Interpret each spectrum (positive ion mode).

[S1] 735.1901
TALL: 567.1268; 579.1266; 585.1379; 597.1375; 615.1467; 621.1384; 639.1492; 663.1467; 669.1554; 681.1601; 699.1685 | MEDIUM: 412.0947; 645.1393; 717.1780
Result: Likely formula C37H34O16 ([M+H]+, ion C37H35O16+). Estimated probability 0.78. Eluted at 298 s.
Peak assignments: m/z 699.1685 C37H31O14+ (loss of 2 H2O); m/z 681.1601 C37H29O13+ (loss of 3 H2O); m/z 645.1393 C37H25O11+ (loss of H10O5); m/z 639.1492 C35H27O12+ (loss of C2H8O4); m/z 621.1384 C35H25O11+; m/z 597.1375 C33H25O11+; m/z 585.1379 C32H25O11+; m/z 567.1268 C32H23O10+; m/z 412.0947 C25H16O6+•

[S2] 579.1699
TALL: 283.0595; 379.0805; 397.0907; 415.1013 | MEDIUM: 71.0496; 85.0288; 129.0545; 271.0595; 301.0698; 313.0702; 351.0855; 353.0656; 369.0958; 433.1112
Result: [M+H]+ of C27H30O14; a weak lead is isovitexin 2''-O-rhamnoside, CC1OC(OC2C(c3c(O)cc4oc(-c5ccc(O)cc5)cc(=O)c4c3O)OC(CO)C(O)C2O)C(O)C(O)C1O or something close to it. Estimated probability 0.68. Eluted at 299 s.
Peak assignments: m/z 433.1112 C21H21O10+; m/z 415.1013 C21H19O9+; m/z 397.0907 C21H17O8+; m/z 369.0958 C20H17O7+; m/z 353.0656 C19H13O7+; m/z 351.0855 C20H15O6+; m/z 313.0702 C17H13O6+; m/z 301.0698 C16H13O6+; m/z 283.0595 C16H11O5+; m/z 271.0595 C15H11O5+; m/z 129.0545 C6H9O3+; m/z 85.0288 C4H5O2+; m/z 71.0496 C4H7O+

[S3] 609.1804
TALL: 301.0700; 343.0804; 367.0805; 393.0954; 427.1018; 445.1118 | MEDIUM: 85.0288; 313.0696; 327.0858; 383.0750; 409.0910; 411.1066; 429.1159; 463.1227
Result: [M+H]+ of C28H32O15; a weak lead is COc1cc2oc(-c3ccc(O)c(O)c3)cc(=O)c2c(O)c1C1OC(CO)C(O)C(O)C1OC1OC(C)C(O)C(O)C1O or something close to it. Class: Flavonoids. Estimated probability 0.51. Eluted at 299 s.
Peak assignments: m/z 463.1227 C22H23O11+; m/z 445.1118 C22H21O10+; m/z 427.1018 C22H19O9+; m/z 411.1066 C22H19O8+; m/z 383.0750 C20H15O8+; m/z 367.0805 C20H15O7+; m/z 343.0804 C18H15O7+; m/z 327.0858 C18H15O6+; m/z 313.0696 C17H13O6+; m/z 301.0700 C16H13O6+; m/z 85.0288 C4H5O2+

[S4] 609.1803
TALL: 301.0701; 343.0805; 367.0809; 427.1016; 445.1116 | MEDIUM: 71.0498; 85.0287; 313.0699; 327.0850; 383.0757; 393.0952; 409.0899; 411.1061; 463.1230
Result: [M+H]+ of C28H32O15; a weak lead is COc1cc2oc(-c3ccc(O)c(O)c3)cc(=O)c2c(O)c1C1OC(CO)C(O)C(O)C1OC1OC(C)C(O)C(O)C1O or something close to it. Class: Flavonoids. Estimated probability 0.51. Eluted at 300 s.
Peak assignments: m/z 463.1230 C22H23O11+; m/z 445.1116 C22H21O10+; m/z 427.1016 C22H19O9+; m/z 411.1061 C22H19O8+; m/z 383.0757 C20H15O8+; m/z 367.0809 C20H15O7+; m/z 343.0805 C18H15O7+; m/z 327.0850 C18H15O6+; m/z 313.0699 C17H13O6+; m/z 301.0701 C16H13O6+; m/z 85.0287 C4H5O2+; m/z 71.0498 C4H7O+

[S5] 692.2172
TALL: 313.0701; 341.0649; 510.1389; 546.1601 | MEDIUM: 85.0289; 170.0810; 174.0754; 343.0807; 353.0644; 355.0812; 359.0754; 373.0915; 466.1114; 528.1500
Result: Likely formula C32H37NO16 ([M+H]+, ion C32H38NO16+). Estimated probability 0.79. Eluted at 300 s.
Peak assignments: m/z 546.1601 C26H28NO12+; m/z 528.1500 C26H26NO11+; m/z 510.1389 C26H24NO10+; m/z 373.0915 C19H17O8+; m/z 359.0754 C18H15O8+; m/z 355.0812 C19H15O7+; m/z 353.0644 C19H13O7+; m/z 343.0807 C18H15O7+; m/z 341.0649 C18H13O7+; m/z 313.0701 C17H13O6+; m/z 174.0754 C7H12NO4+; m/z 170.0810 C8H12NO3+; m/z 85.0289 C4H5O2+

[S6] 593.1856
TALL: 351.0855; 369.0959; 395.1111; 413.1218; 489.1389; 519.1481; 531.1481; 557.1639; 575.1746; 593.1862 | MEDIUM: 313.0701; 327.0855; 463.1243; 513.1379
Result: [M+H]+ of C28H32O14; a weak lead is COc1ccc(-c2cc(=O)c3c(O)c(C4CC(O)C(O)C(C)O4)c(OC4OC(CO)C(O)C(O)C4O)cc3o2)cc1O or something close to it. Class: Flavonoids. Estimated probability 0.51. Eluted at 301 s.
Peak assignments: m/z 593.1862 precursor; m/z 575.1746 C28H31O13+ (loss of H2O); m/z 557.1639 C28H29O12+ (loss of 2 H2O); m/z 531.1481 C26H27O12+ (loss of C2H6O2); m/z 519.1481 C25H27O12+ (loss of C3H6O2); m/z 513.1379 C26H25O11+ (loss of C2H8O3); m/z 489.1389 C24H25O11+; m/z 463.1243 C22H23O11+; m/z 413.1218 C22H21O8+; m/z 395.1111 C22H19O7+; m/z 369.0959 C20H17O7+; m/z 351.0855 C20H15O6+; m/z 327.0855 C18H15O6+; m/z 313.0701 C17H13O6+

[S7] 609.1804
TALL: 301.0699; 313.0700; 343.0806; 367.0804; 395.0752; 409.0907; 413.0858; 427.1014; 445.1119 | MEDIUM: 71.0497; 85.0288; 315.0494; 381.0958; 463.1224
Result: [M+H]+ of C28H32O15; a weak lead is COc1cc2oc(-c3ccc(O)c(O)c3)cc(=O)c2c(O)c1C1OC(CO)C(O)C(O)C1OC1OC(C)C(O)C(O)C1O or something close to it. Class: Flavonoids. Estimated probability 0.51. Eluted at 302 s.
Peak assignments: m/z 463.1224 C22H23O11+; m/z 445.1119 C22H21O10+; m/z 427.1014 C22H19O9+; m/z 413.0858 C21H17O9+; m/z 381.0958 C21H17O7+; m/z 367.0804 C20H15O7+; m/z 343.0806 C18H15O7+; m/z 315.0494 C16H11O7+; m/z 313.0700 C17H13O6+; m/z 301.0699 C16H13O6+; m/z 85.0288 C4H5O2+; m/z 71.0497 C4H7O+

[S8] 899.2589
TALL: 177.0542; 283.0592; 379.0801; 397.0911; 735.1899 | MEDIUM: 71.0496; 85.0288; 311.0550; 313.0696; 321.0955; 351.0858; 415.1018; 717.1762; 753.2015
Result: Mass differences fit C6H10O4 to 753.2015. Low-mass fragments fit 85.0288 C4H5O2+, 71.0496 C4H7O+. No formula scored well. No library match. Eluted at 302 s.

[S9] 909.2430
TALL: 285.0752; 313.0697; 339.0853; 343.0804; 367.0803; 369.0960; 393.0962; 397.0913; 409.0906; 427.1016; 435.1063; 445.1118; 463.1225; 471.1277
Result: Likely formula C42H46O21 ([M+Na]+, ion C42H46NaO21+). This ion alone may not settle the call. Estimated probability 0.81. Eluted at 302 s.
Peak assignments: m/z 285.0752 C16H13O5+

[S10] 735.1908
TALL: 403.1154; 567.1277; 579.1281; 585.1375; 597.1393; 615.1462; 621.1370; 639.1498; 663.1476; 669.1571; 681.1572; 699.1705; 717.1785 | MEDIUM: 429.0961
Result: Likely formula C37H34O16 ([M+H]+, ion C37H35O16+). Estimated probability 0.79. Eluted at 302 s.
Peak assignments: m/z 717.1785 C37H33O15+ (loss of H2O); m/z 699.1705 C37H31O14+ (loss of 2 H2O); m/z 663.1476 C37H27O12+ (loss of H8O4); m/z 639.1498 C35H27O12+ (loss of C2H8O4); m/z 621.1370 C35H25O11+; m/z 597.1393 C33H25O11+; m/z 585.1375 C32H25O11+; m/z 567.1277 C32H23O10+; m/z 429.0961 C25H17O7+

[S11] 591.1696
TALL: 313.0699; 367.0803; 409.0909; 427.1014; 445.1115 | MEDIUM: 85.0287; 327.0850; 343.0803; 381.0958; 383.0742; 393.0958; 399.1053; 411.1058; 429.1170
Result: Likely formula C28H30O14 ([M+H]+, ion C28H31O14+). Class: Flavonoids. Estimated probability 0.85. Eluted at 302 s.
Peak assignments: m/z 445.1115 C22H21O10+; m/z 429.1170 C22H21O9+; m/z 427.1014 C22H19O9+; m/z 411.1058 C22H19O8+; m/z 409.0909 C22H17O8+; m/z 393.0958 C22H17O7+; m/z 381.0958 C21H17O7+; m/z 367.0803 C20H15O7+; m/z 343.0803 C18H15O7+; m/z 327.0850 C18H15O6+; m/z 313.0699 C17H13O6+; m/z 85.0287 C4H5O2+

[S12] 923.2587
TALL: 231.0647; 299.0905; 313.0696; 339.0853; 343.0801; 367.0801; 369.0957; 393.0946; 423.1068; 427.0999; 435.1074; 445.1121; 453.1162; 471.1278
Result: Tentative composition C43H48NaO21+. This ion alone may not settle the call. Estimated probability 0.55. Eluted at 303 s.
Peak assignments: m/z 427.0999 C20H20NaO9+; m/z 393.0946 C20H18NaO7+; m/z 231.0647 C13H11O4+

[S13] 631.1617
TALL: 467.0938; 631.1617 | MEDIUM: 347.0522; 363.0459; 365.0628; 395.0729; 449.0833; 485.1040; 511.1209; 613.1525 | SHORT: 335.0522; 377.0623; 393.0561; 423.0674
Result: [M+Na]+ of C28H32O15; a weak lead is COc1cc(-c2cc(=O)c3c(O)c(C4OC(CO)C(O)C(O)C4OC4OC(C)C(O)C(O)C4O)c(O)cc3o2)ccc1O or something close to it. Class: Flavonoids. Estimated probability 0.51. Eluted at 303 s.
Peak assignments: m/z 631.1617 precursor; m/z 613.1525 C28H30NaO14+ (loss of H2O); m/z 511.1209 C24H24NaO11+; m/z 485.1040 C22H22NaO11+; m/z 467.0938 C22H20NaO10+; m/z 449.0833 C22H18NaO9+; m/z 395.0729 C19H16NaO8+; m/z 365.0628 C18H14NaO7+; m/z 347.0522 C18H12NaO6+

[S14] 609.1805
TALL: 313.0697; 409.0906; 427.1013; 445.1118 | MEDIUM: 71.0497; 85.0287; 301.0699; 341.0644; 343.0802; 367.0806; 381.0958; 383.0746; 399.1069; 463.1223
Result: [M+H]+ of C28H32O15; a weak lead is COc1cc2oc(-c3ccc(O)c(O)c3)cc(=O)c2c(O)c1C1OC(CO)C(O)C(O)C1OC1OC(C)C(O)C(O)C1O or something close to it. Class: Flavonoids. Estimated probability 0.51. Eluted at 304 s.
Peak assignments: m/z 463.1223 C22H23O11+; m/z 445.1118 C22H21O10+; m/z 427.1013 C22H19O9+; m/z 399.1069 C21H19O8+; m/z 383.0746 C20H15O8+; m/z 381.0958 C21H17O7+; m/z 367.0806 C20H15O7+; m/z 343.0802 C18H15O7+; m/z 341.0644 C18H13O7+; m/z 313.0697 C17H13O6+; m/z 301.0699 C16H13O6+; m/z 85.0287 C4H5O2+; m/z 71.0497 C4H7O+

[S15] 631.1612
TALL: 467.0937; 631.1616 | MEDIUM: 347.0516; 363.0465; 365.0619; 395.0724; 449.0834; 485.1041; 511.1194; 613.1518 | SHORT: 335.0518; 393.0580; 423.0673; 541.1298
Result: [M+Na]+ of C28H32O15; a weak lead is COc1cc(-c2cc(=O)c3c(O)c(C4OC(CO)C(O)C(O)C4OC4OC(C)C(O)C(O)C4O)c(O)cc3o2)ccc1O or something close to it. Class: Flavonoids. Estimated probability 0.51. Eluted at 304 s.
Peak assignments: m/z 631.1616 precursor; m/z 613.1518 C28H30NaO14+ (loss of H2O); m/z 511.1194 C24H24NaO11+; m/z 485.1041 C22H22NaO11+; m/z 467.0937 C22H20NaO10+; m/z 449.0834 C22H18NaO9+; m/z 395.0724 C19H16NaO8+; m/z 393.0580 C19H14NaO8+; m/z 365.0619 C18H14NaO7+; m/z 363.0465 C18H12NaO7+; m/z 347.0516 C18H12NaO6+

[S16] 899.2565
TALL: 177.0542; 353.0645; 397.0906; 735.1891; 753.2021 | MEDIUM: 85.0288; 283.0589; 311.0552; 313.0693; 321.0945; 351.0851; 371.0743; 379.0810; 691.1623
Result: Mass differences fit C6H10O4 to 753.2021. Low-mass fragments fit 85.0288 C4H5O2+. No formula scored well. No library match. Eluted at 304 s.

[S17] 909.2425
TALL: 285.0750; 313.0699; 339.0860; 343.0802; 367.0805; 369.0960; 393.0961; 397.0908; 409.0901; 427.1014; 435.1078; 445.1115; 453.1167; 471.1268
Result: Tentative composition C42H46NaO21+. This ion alone may not settle the call. Estimated probability 0.60. Eluted at 305 s.

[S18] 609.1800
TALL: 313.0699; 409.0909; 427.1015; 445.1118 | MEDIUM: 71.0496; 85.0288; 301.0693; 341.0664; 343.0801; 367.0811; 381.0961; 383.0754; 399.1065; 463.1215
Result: [M+H]+ of C28H32O15; a weak lead is COc1cc2oc(-c3ccc(O)c(O)c3)cc(=O)c2c(O)c1C1OC(CO)C(O)C(O)C1OC1OC(C)C(O)C(O)C1O or something close to it. Class: Flavonoids. Estimated probability 0.51. Eluted at 305 s.
Peak assignments: m/z 463.1215 C22H23O11+; m/z 445.1118 C22H21O10+; m/z 427.1015 C22H19O9+; m/z 399.1065 C21H19O8+; m/z 383.0754 C20H15O8+; m/z 381.0961 C21H17O7+; m/z 367.0811 C20H15O7+; m/z 343.0801 C18H15O7+; m/z 341.0664 C18H13O7+; m/z 313.0699 C17H13O6+; m/z 85.0288 C4H5O2+; m/z 71.0496 C4H7O+

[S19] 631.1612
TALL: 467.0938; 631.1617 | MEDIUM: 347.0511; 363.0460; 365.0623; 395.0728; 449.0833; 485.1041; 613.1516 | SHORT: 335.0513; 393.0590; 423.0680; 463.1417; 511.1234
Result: [M+Na]+ of C28H32O15; a weak lead is COc1cc(-c2cc(=O)c3c(O)c(C4OC(CO)C(O)C(O)C4OC4OC(C)C(O)C(O)C4O)c(O)cc3o2)ccc1O or something close to it. Class: Flavonoids. Estimated probability 0.51. Eluted at 305 s.
Peak assignments: m/z 631.1617 precursor; m/z 613.1516 C28H30NaO14+ (loss of H2O); m/z 485.1041 C22H22NaO11+; m/z 467.0938 C22H20NaO10+; m/z 449.0833 C22H18NaO9+; m/z 423.0680 C20H16NaO9+; m/z 395.0728 C19H16NaO8+; m/z 365.0623 C18H14NaO7+; m/z 363.0460 C18H12NaO7+

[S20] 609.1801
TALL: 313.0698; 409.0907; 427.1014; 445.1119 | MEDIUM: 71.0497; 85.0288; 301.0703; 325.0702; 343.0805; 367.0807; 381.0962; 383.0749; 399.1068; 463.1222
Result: [M+H]+ of C28H32O15; a weak lead is COc1cc2oc(-c3ccc(O)c(O)c3)cc(=O)c2c(O)c1C1OC(CO)C(O)C(O)C1OC1OC(C)C(O)C(O)C1O or something close to it. Class: Flavonoids. Estimated probability 0.51. Eluted at 306 s.
Peak assignments: m/z 463.1222 C22H23O11+; m/z 445.1119 C22H21O10+; m/z 427.1014 C22H19O9+; m/z 399.1068 C21H19O8+; m/z 383.0749 C20H15O8+; m/z 381.0962 C21H17O7+; m/z 367.0807 C20H15O7+; m/z 343.0805 C18H15O7+; m/z 325.0702 C18H13O6+; m/z 313.0698 C17H13O6+; m/z 301.0703 C16H13O6+; m/z 85.0288 C4H5O2+; m/z 71.0497 C4H7O+

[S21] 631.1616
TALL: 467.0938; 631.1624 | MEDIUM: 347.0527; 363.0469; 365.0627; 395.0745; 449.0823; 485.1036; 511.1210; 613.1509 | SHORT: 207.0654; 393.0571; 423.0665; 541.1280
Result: [M+Na]+ of C28H32O15; a weak lead is COc1cc(-c2cc(=O)c3c(O)c(C4OC(CO)C(O)C(O)C4OC4OC(C)C(O)C(O)C4O)c(O)cc3o2)ccc1O or something close to it. Class: Flavonoids. Estimated probability 0.51. Eluted at 306 s.
Peak assignments: m/z 631.1624 precursor; m/z 613.1509 C28H30NaO14+ (loss of H2O); m/z 511.1210 C24H24NaO11+; m/z 485.1036 C22H22NaO11+; m/z 467.0938 C22H20NaO10+; m/z 393.0571 C19H14NaO8+; m/z 365.0627 C18H14NaO7+; m/z 363.0469 C18H12NaO7+; m/z 347.0527 C18H12NaO6+; m/z 207.0654 C11H11O4+

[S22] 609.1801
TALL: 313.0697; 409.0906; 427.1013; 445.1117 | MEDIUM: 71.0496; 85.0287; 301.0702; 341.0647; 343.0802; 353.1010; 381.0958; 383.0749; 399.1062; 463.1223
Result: [M+H]+ of C28H32O15; a weak lead is COc1cc2oc(-c3ccc(O)c(O)c3)cc(=O)c2c(O)c1C1OC(CO)C(O)C(O)C1OC1OC(C)C(O)C(O)C1O or something close to it. Class: Flavonoids. Estimated probability 0.51. Eluted at 308 s.
Peak assignments: m/z 463.1223 C22H23O11+; m/z 445.1117 C22H21O10+; m/z 427.1013 C22H19O9+; m/z 399.1062 C21H19O8+; m/z 383.0749 C20H15O8+; m/z 381.0958 C21H17O7+; m/z 353.1010 C20H17O6+; m/z 343.0802 C18H15O7+; m/z 341.0647 C18H13O7+; m/z 313.0697 C17H13O6+; m/z 301.0702 C16H13O6+; m/z 85.0287 C4H5O2+; m/z 71.0496 C4H7O+

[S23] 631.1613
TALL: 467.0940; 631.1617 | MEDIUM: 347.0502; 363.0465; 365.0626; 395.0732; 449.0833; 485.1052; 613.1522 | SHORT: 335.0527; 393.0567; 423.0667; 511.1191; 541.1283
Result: [M+Na]+ of C28H32O15; a weak lead is COc1cc(-c2cc(=O)c3c(O)c(C4OC(CO)C(O)C(O)C4OC4OC(C)C(O)C(O)C4O)c(O)cc3o2)ccc1O or something close to it. Class: Flavonoids. Estimated probability 0.51. Eluted at 308 s.
Peak assignments: m/z 631.1617 precursor; m/z 613.1522 C28H30NaO14+ (loss of H2O); m/z 511.1191 C24H24NaO11+; m/z 485.1052 C22H22NaO11+; m/z 467.0940 C22H20NaO10+; m/z 449.0833 C22H18NaO9+; m/z 395.0732 C19H16NaO8+; m/z 393.0567 C19H14NaO8+; m/z 365.0626 C18H14NaO7+; m/z 363.0465 C18H12NaO7+

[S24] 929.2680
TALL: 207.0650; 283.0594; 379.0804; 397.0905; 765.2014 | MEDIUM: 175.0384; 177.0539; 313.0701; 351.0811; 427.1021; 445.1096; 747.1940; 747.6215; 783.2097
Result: Likely formula C44H48O22 ([M+H]+, ion C44H49O22+). Class: Flavonoids. Estimated probability 0.86. Eluted at 308 s.
Peak assignments: m/z 765.2014 C38H37O17+; m/z 747.1940 C38H35O16+; m/z 445.1096 C29H17O5+; m/z 427.1021 C22H19O9+; m/z 397.0905 C21H17O8+; m/z 379.0804 C21H15O7+; m/z 313.0701 C17H13O6+; m/z 283.0594 C16H11O5+; m/z 207.0650 C11H11O4+; m/z 177.0539 C10H9O3+; m/z 175.0384 C10H7O3+

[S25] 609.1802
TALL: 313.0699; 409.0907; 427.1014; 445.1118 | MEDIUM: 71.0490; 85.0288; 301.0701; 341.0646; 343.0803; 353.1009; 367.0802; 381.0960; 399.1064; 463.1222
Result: [M+H]+ of C28H32O15; a weak lead is COc1cc2oc(-c3ccc(O)c(O)c3)cc(=O)c2c(O)c1C1OC(CO)C(O)C(O)C1OC1OC(C)C(O)C(O)C1O or something close to it. Class: Flavonoids. Estimated probability 0.51. Eluted at 309 s.
Peak assignments: m/z 463.1222 C22H23O11+; m/z 445.1118 C22H21O10+; m/z 427.1014 C22H19O9+; m/z 399.1064 C21H19O8+; m/z 381.0960 C21H17O7+; m/z 367.0802 C20H15O7+; m/z 353.1009 C20H17O6+; m/z 343.0803 C18H15O7+; m/z 341.0646 C18H13O7+; m/z 313.0699 C17H13O6+; m/z 301.0701 C16H13O6+; m/z 85.0288 C4H5O2+; m/z 71.0490 C4H7O+

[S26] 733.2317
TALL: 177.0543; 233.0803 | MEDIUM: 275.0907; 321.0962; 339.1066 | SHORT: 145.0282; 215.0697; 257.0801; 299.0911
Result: Formula candidates: C35H41O17+ 0.44; C33H42NaO17+ 0.10. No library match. Eluted at 310 s.

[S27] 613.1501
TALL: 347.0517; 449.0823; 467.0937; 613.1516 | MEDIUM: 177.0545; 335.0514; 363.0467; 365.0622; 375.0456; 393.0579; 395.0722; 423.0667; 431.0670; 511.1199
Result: [M+Na]+ of C28H30O14; a weak lead is 3'-O-Methylmaysin, COc1cc(-c2cc(=O)c3c(O)c(C4OC(C)C(=O)C(O)C4OC4OC(C)C(O)C(O)C4O)c(O)cc3o2)ccc1O or something close to it. Class: Flavonoids. Estimated probability 0.52. Eluted at 310 s.
Peak assignments: m/z 613.1516 precursor; m/z 511.1199 C24H24NaO11+; m/z 467.0937 C22H20NaO10+; m/z 395.0722 C19H16NaO8+; m/z 393.0579 C19H14NaO8+; m/z 365.0622 C18H14NaO7+; m/z 363.0467 C18H12NaO7+; m/z 347.0517 C18H12NaO6+; m/z 335.0514 C17H12NaO6+; m/z 177.0545 C10H9O3+

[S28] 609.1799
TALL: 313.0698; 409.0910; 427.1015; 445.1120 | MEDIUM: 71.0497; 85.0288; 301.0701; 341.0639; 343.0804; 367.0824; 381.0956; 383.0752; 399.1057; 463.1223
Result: [M+H]+ of C28H32O15; a weak lead is COc1cc2oc(-c3ccc(O)c(O)c3)cc(=O)c2c(O)c1C1OC(CO)C(O)C(O)C1OC1OC(C)C(O)C(O)C1O or something close to it. Class: Flavonoids. Estimated probability 0.51. Eluted at 310 s.
Peak assignments: m/z 463.1223 C22H23O11+; m/z 445.1120 C22H21O10+; m/z 427.1015 C22H19O9+; m/z 383.0752 C20H15O8+; m/z 381.0956 C21H17O7+; m/z 367.0824 C20H15O7+; m/z 343.0804 C18H15O7+; m/z 313.0698 C17H13O6+; m/z 301.0701 C16H13O6+; m/z 85.0288 C4H5O2+; m/z 71.0497 C4H7O+

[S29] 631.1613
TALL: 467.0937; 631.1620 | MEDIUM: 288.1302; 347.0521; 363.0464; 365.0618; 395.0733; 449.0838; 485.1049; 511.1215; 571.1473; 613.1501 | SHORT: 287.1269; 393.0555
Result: [M+Na]+ of C28H32O15; a weak lead is COc1cc(-c2cc(=O)c3c(O)c(C4OC(CO)C(O)C(O)C4OC4OC(C)C(O)C(O)C4O)c(O)cc3o2)ccc1O or something close to it. Class: Flavonoids. Estimated probability 0.51. Eluted at 310 s.
Peak assignments: m/z 631.1620 precursor; m/z 613.1501 C28H30NaO14+ (loss of H2O); m/z 571.1473 C28H27O13+ (loss of H5NaO2); m/z 485.1049 C22H22NaO11+; m/z 467.0937 C22H20NaO10+; m/z 449.0838 C22H18NaO9+; m/z 395.0733 C19H16NaO8+; m/z 365.0618 C18H14NaO7+; m/z 363.0464 C18H12NaO7+; m/z 347.0521 C18H12NaO6+

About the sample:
Sample origin: Senna alexandrina
MS platform: Orbitrap Fusion
Material: flower
Setting: botanical garden, adult live plants
Data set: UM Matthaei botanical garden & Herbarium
